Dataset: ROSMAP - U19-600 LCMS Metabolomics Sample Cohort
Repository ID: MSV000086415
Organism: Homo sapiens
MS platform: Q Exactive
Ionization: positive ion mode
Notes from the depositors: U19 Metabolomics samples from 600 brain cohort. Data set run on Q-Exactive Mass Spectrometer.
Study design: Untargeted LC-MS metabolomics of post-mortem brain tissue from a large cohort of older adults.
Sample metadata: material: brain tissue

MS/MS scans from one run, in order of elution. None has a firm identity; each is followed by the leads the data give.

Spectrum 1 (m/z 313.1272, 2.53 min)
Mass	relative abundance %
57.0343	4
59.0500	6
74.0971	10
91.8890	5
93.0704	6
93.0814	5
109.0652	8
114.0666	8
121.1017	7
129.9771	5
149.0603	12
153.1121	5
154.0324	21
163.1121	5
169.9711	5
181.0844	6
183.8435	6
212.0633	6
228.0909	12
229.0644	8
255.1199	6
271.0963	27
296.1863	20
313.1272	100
Precursor loses C5H8O4 to 181.0844. Low-mass fragments fit 163.1121 C11H15O+, 121.1017 C9H13+, 114.0666 C4H8N3O+, 109.0652 C7H9O+, 93.0704 C7H9+.

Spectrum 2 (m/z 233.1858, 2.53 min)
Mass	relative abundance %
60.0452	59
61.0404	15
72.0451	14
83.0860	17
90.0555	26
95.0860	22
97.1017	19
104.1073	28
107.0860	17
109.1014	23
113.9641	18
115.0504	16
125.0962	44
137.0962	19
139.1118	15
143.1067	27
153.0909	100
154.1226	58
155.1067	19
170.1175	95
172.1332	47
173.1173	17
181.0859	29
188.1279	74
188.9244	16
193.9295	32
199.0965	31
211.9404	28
Ion formula probably C11H25N2O3+. Another ion of the same compound would help confirm this.
Annotated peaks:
  60.0452: C2H6NO+
  72.0451: C3H6NO+
  83.0860: C6H11+
  90.0555: C3H8NO2+
  95.0860: C7H11+
  97.1017: C7H13+
  104.1073: C5H14NO+
  107.0860: C8H11+
  109.1014: C8H13+
  115.0504: C4H7N2O2+
  125.0962: C8H13O+
  137.0962: C9H13O+ loss of C2H12N2O2
  139.1118: C9H15O+ loss of C2H10N2O2
  143.1067: C8H15O2+ loss of C3H10N2O
  154.1226: C9H16NO+ loss of C2H9NO2
  155.1067: C9H15O2+ loss of C2H10N2O
  170.1175: C9H16NO2+ loss of C2H9NO
  172.1332: C9H18NO2+ loss of C2H7NO
  173.1173: C9H17O3+ loss of C2H8N2
  188.1279: C9H18NO3+ loss of C2H7N

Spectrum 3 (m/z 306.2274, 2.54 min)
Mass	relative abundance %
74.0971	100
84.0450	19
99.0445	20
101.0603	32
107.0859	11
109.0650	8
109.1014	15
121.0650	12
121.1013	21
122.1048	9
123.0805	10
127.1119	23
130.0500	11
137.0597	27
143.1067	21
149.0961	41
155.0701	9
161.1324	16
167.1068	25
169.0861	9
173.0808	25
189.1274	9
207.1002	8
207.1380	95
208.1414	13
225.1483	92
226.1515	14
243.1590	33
Ion formula probably C15H32NO5+.
Annotated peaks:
  99.0445: C5H7O2+
  101.0603: C5H9O2+
  107.0859: C8H11+
  109.0650: C7H9O+
  109.1014: C8H13+
  121.0650: C8H9O+
  121.1013: C9H13+
  123.0805: C8H11O+
  127.1119: C8H15O+
  137.0597: C8H9O2+
  143.1067: C8H15O2+
  149.0961: C10H13O+
  155.0701: C8H11O3+
  161.1324: C12H17+
  167.1068: C10H15O2+
  189.1274: C13H17O+
  207.1380: C13H19O2+ loss of C2H13NO3
  225.1483: C13H21O3+ loss of C2H11NO2
  243.1590: C13H23O4+ loss of C2H9NO

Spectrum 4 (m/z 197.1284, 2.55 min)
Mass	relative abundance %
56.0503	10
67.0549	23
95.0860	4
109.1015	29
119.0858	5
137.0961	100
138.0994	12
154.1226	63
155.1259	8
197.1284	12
Likely formula C10H16N2O2 ([M+H]+, ion C10H17N2O2+).
Annotated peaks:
  56.0503: C3H6N+
  67.0549: C5H7+
  95.0860: C7H11+
  109.1015: C8H13+ loss of C2H4N2O2
  119.0858: C9H11+ loss of CH6N2O2
  137.0961: C9H13O+ loss of CH4N2O
  154.1226: C9H16NO+ loss of HNCO
  197.1284: C10H17N2O2+ (precursor)

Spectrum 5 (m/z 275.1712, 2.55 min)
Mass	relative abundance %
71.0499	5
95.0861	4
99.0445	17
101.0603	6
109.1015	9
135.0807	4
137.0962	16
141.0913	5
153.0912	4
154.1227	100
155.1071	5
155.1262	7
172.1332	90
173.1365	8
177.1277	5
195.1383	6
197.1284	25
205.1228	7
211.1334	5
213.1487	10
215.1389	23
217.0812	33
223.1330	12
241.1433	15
Low-mass fragments fit 172.1332 C9H18NO2+, 154.1227 C9H16NO+, 137.0962 C9H13O+.

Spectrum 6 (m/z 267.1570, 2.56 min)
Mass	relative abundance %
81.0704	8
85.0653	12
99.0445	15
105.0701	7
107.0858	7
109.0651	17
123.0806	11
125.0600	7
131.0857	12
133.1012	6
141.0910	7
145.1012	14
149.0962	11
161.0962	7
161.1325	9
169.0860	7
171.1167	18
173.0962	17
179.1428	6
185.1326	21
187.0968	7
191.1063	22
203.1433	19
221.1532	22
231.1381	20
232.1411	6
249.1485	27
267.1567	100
Likely formula C13H24O4 ([M+Na]+, ion C13H24NaO4+). This scan alone may not settle the call.
Annotated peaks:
  81.0704: C6H9+
  85.0653: C5H9O+
  99.0445: C5H7O2+
  105.0701: C8H9+
  107.0858: C8H11+
  109.0651: C7H9O+
  123.0806: C8H11O+
  125.0600: C7H9O2+
  131.0857: C10H11+
  133.1012: C10H13+
  141.0910: C8H13O2+
  145.1012: C11H13+
  149.0962: C10H13O+
  161.0962: C11H13O+
  161.1325: C12H17+
  169.0860: C9H13O3+ loss of C4H11NaO
  171.1167: C13H15+ loss of H9NaO4
  179.1428: C12H19O+ loss of CH5NaO3
  187.0968: C9H15O4+ loss of C4H9Na
  267.1567: C13H24NaO4+ (precursor)

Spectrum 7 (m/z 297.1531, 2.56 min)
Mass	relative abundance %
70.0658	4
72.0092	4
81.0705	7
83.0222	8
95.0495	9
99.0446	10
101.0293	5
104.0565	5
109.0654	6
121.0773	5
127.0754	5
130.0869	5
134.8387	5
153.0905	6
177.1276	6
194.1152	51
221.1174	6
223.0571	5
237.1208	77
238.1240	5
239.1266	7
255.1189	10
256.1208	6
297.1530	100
Low-mass fragments fit 130.0869 C6H12NO2+, 127.0754 C7H11O2+, 109.0654 C7H9O+, 99.0446 C5H7O2+, 95.0495 C6H7O+, 81.0705 C6H9+.

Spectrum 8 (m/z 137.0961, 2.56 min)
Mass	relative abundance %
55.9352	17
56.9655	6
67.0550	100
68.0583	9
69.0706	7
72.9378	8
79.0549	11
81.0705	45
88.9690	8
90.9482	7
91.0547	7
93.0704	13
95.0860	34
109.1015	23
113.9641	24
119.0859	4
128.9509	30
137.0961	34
Likely formula C9H12O ([M+H]+, ion C9H13O+).
Annotated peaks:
  67.0550: C5H7+ loss of C4H6O
  69.0706: C5H9+ loss of C4H4O
  79.0549: C6H7+ loss of C3H6O
  81.0705: C6H9+ loss of C3H4O
  91.0547: C7H7+ loss of C2H6O
  93.0704: C7H9+ loss of C2H4O
  95.0860: C7H11+ loss of C2H2O
  109.1015: C8H13+ loss of CO
  119.0859: C9H11+ loss of H2O
  137.0961: C9H13O+ (precursor)

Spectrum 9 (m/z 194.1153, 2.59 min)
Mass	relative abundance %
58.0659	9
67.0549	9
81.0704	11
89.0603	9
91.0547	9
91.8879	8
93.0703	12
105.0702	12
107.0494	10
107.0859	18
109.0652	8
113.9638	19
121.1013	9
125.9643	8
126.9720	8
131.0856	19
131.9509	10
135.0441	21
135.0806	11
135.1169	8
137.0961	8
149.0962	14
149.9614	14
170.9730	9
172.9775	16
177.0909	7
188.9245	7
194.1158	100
Low-mass fragments fit 89.0603 C4H9O2+, 81.0704 C6H9+.

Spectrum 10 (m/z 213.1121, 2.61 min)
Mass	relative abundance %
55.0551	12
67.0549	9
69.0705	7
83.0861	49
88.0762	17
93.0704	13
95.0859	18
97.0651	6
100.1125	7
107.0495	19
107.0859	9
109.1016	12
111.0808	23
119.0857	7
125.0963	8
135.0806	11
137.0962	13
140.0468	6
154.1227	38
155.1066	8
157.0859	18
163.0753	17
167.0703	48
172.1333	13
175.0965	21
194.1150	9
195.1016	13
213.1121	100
Likely formula C11H16O4 ([M+H]+, ion C11H17O4+).
Annotated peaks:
  55.0551: C4H7+
  67.0549: C5H7+
  69.0705: C5H9+
  83.0861: C6H11+
  93.0704: C7H9+
  95.0859: C7H11+
  97.0651: C6H9O+
  107.0495: C7H7O+
  107.0859: C8H11+
  109.1016: C8H13+
  111.0808: C7H11O+
  119.0857: C9H11+ loss of C2H6O4
  125.0963: C8H13O+ loss of C3H4O3
  135.0806: C9H11O+ loss of C2H6O3
  137.0962: C9H13O+ loss of C2H4O3
  140.0468: C7H8O3+•
  155.1066: C9H15O2+ loss of C2H2O2
  157.0859: C8H13O3+ loss of C3H4O
  163.0753: C10H11O2+ loss of CH6O2
  167.0703: C9H11O3+ loss of C2H6O
  175.0965: C8H15O4+ loss of C3H2
  195.1016: C11H15O3+ loss of H2O
  213.1121: C11H17O4+ (precursor)

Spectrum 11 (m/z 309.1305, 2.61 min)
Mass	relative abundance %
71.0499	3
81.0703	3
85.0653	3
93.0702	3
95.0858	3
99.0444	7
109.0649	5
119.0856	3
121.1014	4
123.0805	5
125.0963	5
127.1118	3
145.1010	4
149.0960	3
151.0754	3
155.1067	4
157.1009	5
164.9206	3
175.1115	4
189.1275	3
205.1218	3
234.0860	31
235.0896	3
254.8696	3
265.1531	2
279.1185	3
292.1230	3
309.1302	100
Likely formula C14H22O6 ([M+Na]+, ion C14H22NaO6+). This scan alone may not settle the call.
Structure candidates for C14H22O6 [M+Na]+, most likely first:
  COc1cc(CCCO)cc(OC)c1OC(CO)CO: 0.31
  none of these: 0.69
Annotated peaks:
  71.0499: C4H7O+
  81.0703: C6H9+
  85.0653: C5H9O+
  93.0702: C7H9+
  95.0858: C7H11+
  99.0444: C5H7O2+
  109.0649: C7H9O+
  119.0856: C9H11+
  121.1014: C9H13+
  123.0805: C8H11O+
  125.0963: C8H13O+
  127.1118: C8H15O+
  145.1010: C11H13+
  149.0960: C10H13O+
  151.0754: C9H11O2+
  155.1067: C9H15O2+
  157.1009: C12H13+
  175.1115: C12H15O+
  189.1275: C13H17O+
  205.1218: C13H17O2+
  234.0860: C11H15NaO4+•
  309.1302: C14H22NaO6+ (precursor)

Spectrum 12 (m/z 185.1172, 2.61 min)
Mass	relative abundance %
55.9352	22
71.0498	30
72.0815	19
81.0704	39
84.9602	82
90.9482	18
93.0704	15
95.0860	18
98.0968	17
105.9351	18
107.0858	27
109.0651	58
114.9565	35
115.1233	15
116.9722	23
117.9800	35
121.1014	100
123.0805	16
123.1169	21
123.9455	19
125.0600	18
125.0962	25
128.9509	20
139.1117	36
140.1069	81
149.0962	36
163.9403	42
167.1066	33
Precursor loses H2O to 167.1066, 2 H2O to 149.0962, CH2O2 to 139.1117, CH2O2 + H2O to 121.1014. Low-mass fragments fit 140.1069 C8H14NO+, 139.1117 C9H15O+, 125.0962 C8H13O+, 125.0600 C7H9O2+, 123.1169 C9H15+, 123.0805 C8H11O+, 121.1014 C9H13+, 115.1233 C6H15N2+, 109.0651 C7H9O+, 107.0858 C8H11+, 95.0860 C7H11+, 93.0704 C7H9+, 81.0704 C6H9+.

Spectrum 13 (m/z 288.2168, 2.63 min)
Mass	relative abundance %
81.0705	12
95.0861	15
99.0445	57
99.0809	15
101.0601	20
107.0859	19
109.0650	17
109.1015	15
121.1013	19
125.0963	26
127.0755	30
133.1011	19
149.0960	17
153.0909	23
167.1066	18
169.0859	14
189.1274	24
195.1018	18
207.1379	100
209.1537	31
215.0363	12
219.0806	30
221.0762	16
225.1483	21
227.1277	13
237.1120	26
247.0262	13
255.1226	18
Likely formula C15H26O4 ([M+NH4]+, ion C15H30NO4+).
Annotated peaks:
  81.0705: C6H9+
  95.0861: C7H11+
  99.0445: C5H7O2+
  99.0809: C6H11O+
  101.0601: C5H9O2+
  107.0859: C8H11+
  109.0650: C7H9O+
  109.1015: C8H13+
  121.1013: C9H13+
  125.0963: C8H13O+
  127.0755: C7H11O2+
  133.1011: C10H13+
  149.0960: C10H13O+
  153.0909: C9H13O2+
  189.1274: C13H17O+ loss of C2H13NO3
  207.1379: C13H19O2+ loss of C2H11NO2
  209.1537: C13H21O2+ loss of C2H9NO2
  225.1483: C13H21O3+ loss of C2H9NO

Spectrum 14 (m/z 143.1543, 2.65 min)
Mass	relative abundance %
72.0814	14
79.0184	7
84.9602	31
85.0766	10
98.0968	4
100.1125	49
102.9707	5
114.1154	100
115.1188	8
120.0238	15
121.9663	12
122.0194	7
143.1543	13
Likely formula C8H18N2 ([M+H]+, ion C8H19N2+).
Annotated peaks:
  72.0814: C4H10N+ loss of C4H9N
  85.0766: C4H9N2+ loss of C4H10
  98.0968: C6H12N+ loss of C2H7N
  100.1125: C6H14N+ loss of C2H5N
  143.1543: C8H19N2+ (precursor)

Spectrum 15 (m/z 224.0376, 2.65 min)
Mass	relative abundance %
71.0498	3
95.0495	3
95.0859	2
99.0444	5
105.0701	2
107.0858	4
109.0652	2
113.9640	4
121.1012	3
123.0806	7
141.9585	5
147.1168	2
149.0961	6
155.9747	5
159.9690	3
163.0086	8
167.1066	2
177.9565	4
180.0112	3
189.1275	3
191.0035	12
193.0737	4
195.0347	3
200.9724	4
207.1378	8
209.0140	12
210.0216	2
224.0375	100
Likely formula C10H9NO3S ([M+H]+, ion C10H10NO3S+).
Annotated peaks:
  71.0498: C4H7O+
  95.0495: C6H7O+
  99.0444: C5H7O2+
  105.0701: C8H9+
  109.0652: C7H9O+
  113.9640: C3NO2S+
  163.0086: C8H5NOS+•
  180.0112: C8H6NO2S+ loss of C2H4O
  191.0035: C9H5NO2S+•
  195.0347: C9H9NO2S+•
  209.0140: C9H7NO3S+•
  210.0216: C9H8NO3S+ loss of CH2
  224.0375: C10H10NO3S+ (precursor)

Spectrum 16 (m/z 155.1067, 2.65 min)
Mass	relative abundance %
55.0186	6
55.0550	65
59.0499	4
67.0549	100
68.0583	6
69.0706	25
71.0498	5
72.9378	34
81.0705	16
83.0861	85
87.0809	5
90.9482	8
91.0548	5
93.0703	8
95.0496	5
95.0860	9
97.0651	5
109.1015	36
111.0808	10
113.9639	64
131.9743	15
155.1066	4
Likely formula C9H14O2 ([M+H]+, ion C9H15O2+).
Annotated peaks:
  55.0186: C3H3O+
  55.0550: C4H7+
  59.0499: C3H7O+ loss of C6H8O
  67.0549: C5H7+ loss of C4H8O2
  69.0706: C5H9+ loss of C4H6O2
  71.0498: C4H7O+ loss of C5H8O
  81.0705: C6H9+ loss of C3H6O2
  83.0861: C6H11+ loss of C3H4O2
  87.0809: C5H11O+ loss of C4H4O
  91.0548: C7H7+ loss of C2H8O2
  93.0703: C7H9+ loss of C2H6O2
  95.0496: C6H7O+ loss of C3H8O
  95.0860: C7H11+ loss of C2H4O2
  97.0651: C6H9O+ loss of C3H6O
  109.1015: C8H13+ loss of CH2O2
  111.0808: C7H11O+ loss of C2H4O
  155.1066: C9H15O2+ (precursor)

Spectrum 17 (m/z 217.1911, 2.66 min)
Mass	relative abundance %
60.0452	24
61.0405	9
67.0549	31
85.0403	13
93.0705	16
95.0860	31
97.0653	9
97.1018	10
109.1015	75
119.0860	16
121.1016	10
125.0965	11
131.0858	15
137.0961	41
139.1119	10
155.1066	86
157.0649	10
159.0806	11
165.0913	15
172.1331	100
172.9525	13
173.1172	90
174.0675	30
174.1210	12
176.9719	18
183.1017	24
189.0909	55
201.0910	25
Ion formula probably C11H25N2O2+. Another ion of the same compound would help confirm this. Some main peaks are unassigned, so the spectrum may be mixed.

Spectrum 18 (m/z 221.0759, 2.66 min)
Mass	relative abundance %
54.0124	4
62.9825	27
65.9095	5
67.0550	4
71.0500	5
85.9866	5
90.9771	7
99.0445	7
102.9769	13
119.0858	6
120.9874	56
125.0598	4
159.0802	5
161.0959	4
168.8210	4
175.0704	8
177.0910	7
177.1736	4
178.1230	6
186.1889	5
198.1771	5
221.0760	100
Precursor loses CH2O2 to 175.0704. Low-mass fragments fit 161.0959 C11H13O+, 119.0858 C9H11+.

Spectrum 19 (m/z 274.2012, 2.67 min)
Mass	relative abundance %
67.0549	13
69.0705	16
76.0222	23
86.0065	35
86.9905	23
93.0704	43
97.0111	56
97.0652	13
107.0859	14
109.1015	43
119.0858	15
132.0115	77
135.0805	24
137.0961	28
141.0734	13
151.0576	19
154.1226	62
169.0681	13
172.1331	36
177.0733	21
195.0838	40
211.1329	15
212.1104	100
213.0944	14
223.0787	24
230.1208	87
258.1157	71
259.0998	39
Ion formula probably C14H28NO4+. This scan alone may not settle the call. Some main peaks are unassigned, so the spectrum may be mixed.
